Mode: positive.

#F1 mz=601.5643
**Strong (>25%)** 89.059 601.565 [C37H74N2NaO2+ precursor]
**Weak (<25%)** 87.044 [C4H7O2+] 90.063 133.086 134.089 177.112 178.117 283.177 307.217 328.207 372.232 415.254 416.258
Interpretation: Likely formula C37H74N2O2 ([M+Na]+, ion C37H74N2NaO2+). Another ion of the same compound would help confirm this. Estimated probability 0.75. Elutes at 691 s.

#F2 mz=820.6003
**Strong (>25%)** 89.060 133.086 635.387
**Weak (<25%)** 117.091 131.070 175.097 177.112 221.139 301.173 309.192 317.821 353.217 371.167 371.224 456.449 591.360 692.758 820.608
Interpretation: By mass alone: 133.086 C6H13O3+, 131.070 C6H11O3+, 89.060 C4H9O2+. Formula: undetermined. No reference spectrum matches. Elutes at 695 s.

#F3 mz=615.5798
**Strong (>25%)** 89.059 615.580 [C38H76N2NaO2+ precursor]
**Weak (<25%)** 87.043 [C4H7O2+] 90.062 133.085 134.089 177.111 178.115 221.137 327.202 371.226 372.229 415.254 416.257
Interpretation: [M+Na]+ of C38H76N2O2; probably CCCCCCCCCCCCCCCCCC(=O)NCCNC(=O)CCCCCCCCCCCCCCCCC or a near isomer. Class: Fatty Acyls. Another ion of the same compound would help confirm this. Estimated probability 0.71. Elutes at 691 s.

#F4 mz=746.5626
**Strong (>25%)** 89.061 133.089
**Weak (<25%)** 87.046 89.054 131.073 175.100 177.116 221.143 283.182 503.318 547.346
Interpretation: Tentative composition C37H80NO13+. Some main peaks are unassigned, so the spectrum may be mixed. Elutes at 689 s.

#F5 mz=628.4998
**Strong (>25%)** 89.060 [C4H9O2+] 133.086 [C6H13O3+] 415.254 [C18H39O10+]
**Weak (<25%)** 87.044 [C4H7O2+] 177.112 [C8H17O4+] 221.139 283.176 327.202 371.227 628.499 [C32H70NO10+ precursor]
Interpretation: [M+NH4]+ of C32H66O10; a weak lead is CCCCCCCCCCCCCCOCCOCCOCCOCCOCCOCCOCCOCCOCCO or something close to it. Class: Organooxygen compounds. Estimated probability 0.66. Elutes at 699 s.
Candidates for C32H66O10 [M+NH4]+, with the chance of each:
  CCCCCCCCCCCCCCOCCOCCOCCOCCOCCOCCOCCOCCOCCO (0.66)
  none of these (0.34)

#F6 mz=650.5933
**Strong (>25%)** 89.060 117.091 [C6H13O2+] 133.086 283.176
**Weak (<25%)** 85.101 [C6H13+] 87.044 [C4H7O2+] 91.075 99.116 135.101 151.096 [C6H15O4+] 156.024 177.112 186.195 192.175 195.123 [C8H19O5+] 207.131 239.150 315.193
Interpretation: Tentative composition C37H80NO7+. Estimated probability 0.57. Elutes at 694 s.
Candidates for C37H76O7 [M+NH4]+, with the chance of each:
  CCCCCCCCCCCCCCCCCCCCCCCCCOCCOCCOCCOCCOCCOCCO (in silico) (0.21)
  none of these (0.79)

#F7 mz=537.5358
**Strong (>25%)** 281.295 [C18H37N2+] 282.279 [C18H36NO+] 299.306 [C18H39N2O+]
**Weak (<25%)** 537.536 [C34H69N2O2+ precursor]
Interpretation: [M+H]+ of C34H68N2O2; probably N-[2-(hexadecanoylamino)ethyl]hexadecanamide, CCCCCCCCCCCCCCCC(=O)NCCNC(=O)CCCCCCCCCCCCCCC or a near isomer. Estimated probability 0.73. Elutes at 698 s.
Candidates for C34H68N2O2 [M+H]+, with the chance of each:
  N-[2-(hexadecanoylamino)ethyl]hexadecanamide, CCCCCCCCCCCCCCCC(=O)NCCNC(=O)CCCCCCCCCCCCCCC (0.73)
  2-hexyl-N-[2-(2-hexyldecanoylamino)ethyl]decanamide, CCCCCCCCC(CCCCCC)C(=O)NCCNC(=O)C(CCCCCC)CCCCCCCC (0.04)
  none of these (0.23)

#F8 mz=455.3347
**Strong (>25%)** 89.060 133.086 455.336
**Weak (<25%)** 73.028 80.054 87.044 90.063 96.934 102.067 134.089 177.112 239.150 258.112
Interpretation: By mass alone: 133.086 C6H13O3+, 89.060 C4H9O2+, 87.044 C4H7O2+, 73.028 C3H5O2+. Formula: undetermined. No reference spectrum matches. Elutes at 694 s.

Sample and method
Organism: Amycolatopsis japonicum
MS platform: Orbitrap ID-X
Preparation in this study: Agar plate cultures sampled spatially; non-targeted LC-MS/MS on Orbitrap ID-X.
Setting: agar plate
Genotype: EDDS gene deletion mutant
Title: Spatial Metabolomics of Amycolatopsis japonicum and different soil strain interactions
